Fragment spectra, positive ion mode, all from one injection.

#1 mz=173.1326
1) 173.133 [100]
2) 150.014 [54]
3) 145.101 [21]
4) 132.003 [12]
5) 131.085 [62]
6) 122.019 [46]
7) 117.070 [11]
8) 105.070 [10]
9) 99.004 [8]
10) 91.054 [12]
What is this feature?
Ion formula C13H17+; adduct and structure open. It comes off at 237 s.

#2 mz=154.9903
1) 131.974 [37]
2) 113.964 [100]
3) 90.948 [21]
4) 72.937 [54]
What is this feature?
Likely inorganic or metal-containing ion. (p = 0.80). It comes off at 244 s.

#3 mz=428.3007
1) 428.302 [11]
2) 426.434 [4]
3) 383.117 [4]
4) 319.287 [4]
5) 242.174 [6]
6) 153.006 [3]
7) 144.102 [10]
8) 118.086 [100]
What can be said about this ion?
Best ion formula, uncertain: C23H42NO6+. (p = 0.79). It comes off at 241 s.
Peak assignments: m/z 118.086 C5H12NO2+ | m/z 144.102 C7H14NO2+ | m/z 428.302 C23H42NO6+ (precursor)

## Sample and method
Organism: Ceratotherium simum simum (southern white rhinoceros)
Instrument: Q Exactive
Setting: zoo
Method: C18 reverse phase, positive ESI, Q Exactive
Extract: methanol-water (1:1)
Sex: female
Latitude and longitude as deposited: 32.88 N, 117.23 W
Material: feces
Health: healthy
Project: SD Zoo - Rhino fecal samples 2019
